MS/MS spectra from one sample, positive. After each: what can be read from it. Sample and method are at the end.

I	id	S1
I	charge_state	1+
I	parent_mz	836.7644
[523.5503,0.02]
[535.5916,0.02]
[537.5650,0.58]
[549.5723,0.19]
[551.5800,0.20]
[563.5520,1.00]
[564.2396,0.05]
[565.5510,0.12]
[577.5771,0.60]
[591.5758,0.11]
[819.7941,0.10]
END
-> Best ion formula, uncertain: C52H102NO6+. A better scan would help confirm this. Eluted at 70.2 min.

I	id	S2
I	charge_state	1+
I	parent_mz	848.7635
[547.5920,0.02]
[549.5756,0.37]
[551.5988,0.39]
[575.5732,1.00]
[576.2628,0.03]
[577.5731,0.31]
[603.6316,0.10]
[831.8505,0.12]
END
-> The ion is C53H102NO6+. Class: Glycerolipids. A better scan would help confirm this. Eluted at 69.9 min.
Peak formulas, by exact mass: m/z 575.5732 C39H75O2+

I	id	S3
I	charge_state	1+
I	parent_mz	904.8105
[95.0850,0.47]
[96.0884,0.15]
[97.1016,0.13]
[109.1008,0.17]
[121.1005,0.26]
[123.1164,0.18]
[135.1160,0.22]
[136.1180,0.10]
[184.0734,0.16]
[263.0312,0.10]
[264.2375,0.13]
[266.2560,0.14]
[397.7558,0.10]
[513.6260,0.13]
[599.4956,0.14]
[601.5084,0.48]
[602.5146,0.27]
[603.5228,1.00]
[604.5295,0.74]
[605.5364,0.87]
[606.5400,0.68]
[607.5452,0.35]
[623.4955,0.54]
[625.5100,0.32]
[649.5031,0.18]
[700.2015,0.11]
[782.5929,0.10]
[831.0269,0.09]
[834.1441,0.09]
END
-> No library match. No formula scored well. Small ions: 135.1160 C10H15+, 123.1164 C9H15+, 121.1005 C9H13+, 109.1008 C8H13+, 95.0850 C7H11+. Eluted at 70.2 min.

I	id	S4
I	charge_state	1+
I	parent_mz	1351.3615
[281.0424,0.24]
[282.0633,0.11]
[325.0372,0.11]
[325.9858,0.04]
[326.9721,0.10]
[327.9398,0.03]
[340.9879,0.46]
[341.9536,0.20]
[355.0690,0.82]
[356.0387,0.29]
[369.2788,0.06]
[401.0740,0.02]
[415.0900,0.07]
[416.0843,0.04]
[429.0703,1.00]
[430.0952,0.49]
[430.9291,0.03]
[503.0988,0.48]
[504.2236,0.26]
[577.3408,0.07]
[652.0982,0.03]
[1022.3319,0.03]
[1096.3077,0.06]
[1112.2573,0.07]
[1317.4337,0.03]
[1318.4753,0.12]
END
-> Likely siloxane background ion. A better scan would help confirm this. Eluted at 70.0 min.

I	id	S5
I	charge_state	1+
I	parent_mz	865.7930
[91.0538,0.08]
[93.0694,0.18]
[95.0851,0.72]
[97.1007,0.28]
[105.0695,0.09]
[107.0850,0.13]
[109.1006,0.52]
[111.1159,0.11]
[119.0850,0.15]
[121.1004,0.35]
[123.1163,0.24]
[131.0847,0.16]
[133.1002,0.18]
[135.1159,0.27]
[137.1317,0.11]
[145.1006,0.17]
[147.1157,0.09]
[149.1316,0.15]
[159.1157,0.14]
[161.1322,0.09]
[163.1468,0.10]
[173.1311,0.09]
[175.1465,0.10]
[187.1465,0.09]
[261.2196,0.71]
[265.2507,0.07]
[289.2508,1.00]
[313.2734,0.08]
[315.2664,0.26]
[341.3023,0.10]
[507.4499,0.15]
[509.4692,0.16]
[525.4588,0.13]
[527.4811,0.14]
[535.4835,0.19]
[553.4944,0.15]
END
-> Best ion formula, uncertain: C53H105N2O6+. This ion alone may not settle the call. Eluted at 70.3 min.
Peak formulas, by exact mass: m/z 91.0538 C7H7+ | m/z 93.0694 C7H9+ | m/z 95.0851 C7H11+ | m/z 97.1007 C7H13+ | m/z 105.0695 C8H9+ | m/z 107.0850 C8H11+ | m/z 109.1006 C8H13+ | m/z 111.1159 C8H15+ | m/z 119.0850 C9H11+ | m/z 121.1004 C9H13+ | m/z 123.1163 C9H15+ | m/z 131.0847 C10H11+ | m/z 133.1002 C10H13+ | m/z 135.1159 C10H15+ | m/z 137.1317 C10H17+ | m/z 145.1006 C11H13+ | m/z 147.1157 C11H15+ | m/z 149.1316 C11H17+ | m/z 159.1157 C12H15+ | m/z 161.1322 C12H17+ | m/z 163.1468 C12H19+ | m/z 173.1311 C13H17+ | m/z 175.1465 C13H19+ | m/z 187.1465 C14H19+ | m/z 261.2196 C18H29O+ | m/z 265.2507 C18H33O+ | m/z 289.2508 C20H33O+ | m/z 313.2734 C19H37O3+ | m/z 315.2664 C22H35O+ | m/z 341.3023 C21H41O3+ | m/z 507.4499 C31H59N2O3+ | m/z 525.4588 C31H61N2O4+

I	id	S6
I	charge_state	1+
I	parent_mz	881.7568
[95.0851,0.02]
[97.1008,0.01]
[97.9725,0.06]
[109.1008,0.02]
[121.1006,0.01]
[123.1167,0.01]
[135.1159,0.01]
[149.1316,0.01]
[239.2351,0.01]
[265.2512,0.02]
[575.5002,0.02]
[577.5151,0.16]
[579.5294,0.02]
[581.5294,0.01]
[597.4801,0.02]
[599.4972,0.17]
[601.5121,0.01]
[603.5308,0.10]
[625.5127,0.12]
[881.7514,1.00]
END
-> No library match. No formula scored well. Small ions: 121.1006 C9H13+, 109.1008 C8H13+, 95.0851 C7H11+. Eluted at 70.8 min.

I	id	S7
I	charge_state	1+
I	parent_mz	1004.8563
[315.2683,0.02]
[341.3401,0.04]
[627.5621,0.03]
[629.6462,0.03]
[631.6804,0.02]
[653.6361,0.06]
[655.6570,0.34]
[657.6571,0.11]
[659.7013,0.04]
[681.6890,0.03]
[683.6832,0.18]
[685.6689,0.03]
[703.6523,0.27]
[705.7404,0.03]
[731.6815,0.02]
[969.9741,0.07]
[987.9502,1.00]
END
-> Best ion formula, uncertain: C65H114NO6+. Some main peaks are unassigned, so the spectrum may be mixed. Eluted at 70.9 min.

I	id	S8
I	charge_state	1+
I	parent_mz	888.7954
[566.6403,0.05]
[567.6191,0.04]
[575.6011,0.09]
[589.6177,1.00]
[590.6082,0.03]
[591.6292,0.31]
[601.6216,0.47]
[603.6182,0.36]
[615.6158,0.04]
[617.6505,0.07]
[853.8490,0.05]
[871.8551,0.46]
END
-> Best ion formula, uncertain: C56H106NO6+. Eluted at 70.2 min.

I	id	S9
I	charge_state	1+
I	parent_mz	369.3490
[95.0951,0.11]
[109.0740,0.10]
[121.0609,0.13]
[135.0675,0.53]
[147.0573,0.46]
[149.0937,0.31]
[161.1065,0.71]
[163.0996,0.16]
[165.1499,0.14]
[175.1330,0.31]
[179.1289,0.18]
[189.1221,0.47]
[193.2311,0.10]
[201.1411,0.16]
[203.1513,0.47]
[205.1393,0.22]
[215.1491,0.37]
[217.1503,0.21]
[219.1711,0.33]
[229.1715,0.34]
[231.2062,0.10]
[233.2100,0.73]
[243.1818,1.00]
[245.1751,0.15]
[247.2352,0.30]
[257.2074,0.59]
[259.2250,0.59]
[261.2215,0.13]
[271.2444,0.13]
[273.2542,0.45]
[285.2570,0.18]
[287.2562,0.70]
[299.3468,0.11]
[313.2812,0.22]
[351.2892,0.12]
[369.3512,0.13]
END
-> The ion is C27H45+. A better scan would help confirm this. Some main peaks are unassigned, so the spectrum may be mixed. Eluted at 71.0 min.

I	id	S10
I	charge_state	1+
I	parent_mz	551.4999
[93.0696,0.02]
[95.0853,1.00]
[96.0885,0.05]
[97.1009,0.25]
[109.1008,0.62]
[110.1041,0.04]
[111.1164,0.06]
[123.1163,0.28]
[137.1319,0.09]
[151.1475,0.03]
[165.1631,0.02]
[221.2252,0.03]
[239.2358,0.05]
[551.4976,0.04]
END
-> The ion is C35H67O4+. Eluted at 70.6 min.
Peak formulas, by exact mass: m/z 95.0853 C7H11+ | m/z 97.1009 C7H13+ | m/z 109.1008 C8H13+ | m/z 111.1164 C8H15+ | m/z 123.1163 C9H15+ | m/z 137.1319 C10H17+ | m/z 239.2358 C16H31O+ | m/z 551.4976 precursor

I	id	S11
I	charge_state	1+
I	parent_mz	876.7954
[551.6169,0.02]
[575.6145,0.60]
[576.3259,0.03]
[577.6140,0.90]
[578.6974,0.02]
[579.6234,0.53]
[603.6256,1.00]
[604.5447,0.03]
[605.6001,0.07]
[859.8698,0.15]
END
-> Best ion formula, uncertain: C55H106NO6+. A better scan would help confirm this. Eluted at 71.1 min.

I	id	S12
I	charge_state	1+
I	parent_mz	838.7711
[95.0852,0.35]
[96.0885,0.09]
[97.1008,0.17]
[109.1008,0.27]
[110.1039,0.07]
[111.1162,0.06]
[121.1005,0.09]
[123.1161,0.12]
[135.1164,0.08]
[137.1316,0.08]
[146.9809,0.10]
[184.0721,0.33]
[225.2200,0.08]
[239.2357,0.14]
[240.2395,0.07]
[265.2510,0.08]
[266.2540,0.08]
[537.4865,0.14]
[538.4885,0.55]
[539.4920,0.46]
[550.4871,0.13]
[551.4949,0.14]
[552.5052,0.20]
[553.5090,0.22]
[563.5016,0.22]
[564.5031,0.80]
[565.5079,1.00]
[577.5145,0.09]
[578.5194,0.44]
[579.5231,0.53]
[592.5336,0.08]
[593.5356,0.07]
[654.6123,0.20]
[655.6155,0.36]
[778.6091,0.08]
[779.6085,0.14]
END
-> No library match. No formula scored well. Small ions: 137.1316 C10H17+, 135.1164 C10H15+, 123.1161 C9H15+, 121.1005 C9H13+, 111.1162 C8H15+, 109.1008 C8H13+, 97.1008 C7H13+, 95.0852 C7H11+. Eluted at 70.3 min.

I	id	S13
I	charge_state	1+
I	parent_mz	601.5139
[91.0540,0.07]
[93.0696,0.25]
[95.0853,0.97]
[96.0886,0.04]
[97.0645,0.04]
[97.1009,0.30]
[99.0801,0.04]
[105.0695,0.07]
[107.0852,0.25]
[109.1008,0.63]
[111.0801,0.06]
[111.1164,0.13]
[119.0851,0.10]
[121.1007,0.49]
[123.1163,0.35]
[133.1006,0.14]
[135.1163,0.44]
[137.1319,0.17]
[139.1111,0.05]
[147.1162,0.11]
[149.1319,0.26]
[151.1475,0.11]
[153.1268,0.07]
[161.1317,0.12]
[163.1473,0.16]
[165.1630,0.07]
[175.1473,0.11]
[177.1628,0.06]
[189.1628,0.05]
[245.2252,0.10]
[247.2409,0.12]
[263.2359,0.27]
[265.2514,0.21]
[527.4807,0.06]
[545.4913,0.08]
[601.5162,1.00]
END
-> C39H69O4+; most likely C39H70O5 as [M+H-H2O]+. No structure assigned. Eluted at 70.1 min.
Peak formulas, by exact mass: m/z 91.0540 C7H7+ | m/z 93.0696 C7H9+ | m/z 95.0853 C7H11+ | m/z 97.0645 C6H9O+ | m/z 97.1009 C7H13+ | m/z 99.0801 C6H11O+ | m/z 105.0695 C8H9+ | m/z 107.0852 C8H11+ | m/z 109.1008 C8H13+ | m/z 111.0801 C7H11O+ | m/z 111.1164 C8H15+ | m/z 119.0851 C9H11+ | m/z 121.1007 C9H13+ | m/z 123.1163 C9H15+ | m/z 133.1006 C10H13+ | m/z 135.1163 C10H15+ | m/z 137.1319 C10H17+ | m/z 139.1111 C9H15O+ | m/z 147.1162 C11H15+ | m/z 149.1319 C11H17+ | m/z 151.1475 C11H19+ | m/z 153.1268 C10H17O+ | m/z 161.1317 C12H17+ | m/z 163.1473 C12H19+ | m/z 165.1630 C12H21+ | m/z 175.1473 C13H19+ | m/z 177.1628 C13H21+ | m/z 189.1628 C14H21+ | m/z 245.2252 C18H29+ | m/z 247.2409 C18H31+ | m/z 263.2359 C18H31O+ | m/z 265.2514 C18H33O+ | m/z 527.4807 C36H63O2+ (C3H6O2 lost) | m/z 545.4913 C36H65O3+ (C3H4O lost) | m/z 601.5162 precursor

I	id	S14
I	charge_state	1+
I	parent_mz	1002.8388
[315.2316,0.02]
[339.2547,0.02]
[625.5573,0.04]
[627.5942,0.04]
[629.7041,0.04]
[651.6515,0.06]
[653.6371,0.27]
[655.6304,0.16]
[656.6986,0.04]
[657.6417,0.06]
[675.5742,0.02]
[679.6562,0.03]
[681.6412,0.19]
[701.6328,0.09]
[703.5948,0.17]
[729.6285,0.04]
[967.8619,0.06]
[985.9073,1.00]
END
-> The ion is C65H112NO6+. A better scan would help confirm this. Some main peaks are unassigned, so the spectrum may be mixed. Eluted at 70.2 min.

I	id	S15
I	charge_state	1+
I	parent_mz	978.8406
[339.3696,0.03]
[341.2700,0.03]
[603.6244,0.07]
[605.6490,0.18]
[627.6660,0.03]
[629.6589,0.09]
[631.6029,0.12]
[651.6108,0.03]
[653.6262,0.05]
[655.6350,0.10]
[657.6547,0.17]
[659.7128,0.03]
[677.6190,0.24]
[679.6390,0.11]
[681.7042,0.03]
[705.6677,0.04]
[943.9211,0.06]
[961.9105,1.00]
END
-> Best ion formula, uncertain: C63H112NO6+. Some main peaks are unassigned, so the spectrum may be mixed. Eluted at 70.8 min.

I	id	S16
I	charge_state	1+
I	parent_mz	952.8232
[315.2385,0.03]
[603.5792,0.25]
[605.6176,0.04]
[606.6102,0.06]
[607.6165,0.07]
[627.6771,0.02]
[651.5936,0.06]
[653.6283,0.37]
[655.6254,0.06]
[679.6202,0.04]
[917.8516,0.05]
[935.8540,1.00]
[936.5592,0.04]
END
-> The ion is C61H110NO6+. A better scan would help confirm this. Some main peaks are unassigned, so the spectrum may be mixed. Eluted at 70.4 min.

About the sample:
Sample origin: Mus musculus
Mass spectrometer: LTQ Orbitrap Velos Pro
Study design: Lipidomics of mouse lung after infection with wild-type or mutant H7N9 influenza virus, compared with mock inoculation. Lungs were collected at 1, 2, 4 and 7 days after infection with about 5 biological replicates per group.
Material: lung
Time: 4 days
Method: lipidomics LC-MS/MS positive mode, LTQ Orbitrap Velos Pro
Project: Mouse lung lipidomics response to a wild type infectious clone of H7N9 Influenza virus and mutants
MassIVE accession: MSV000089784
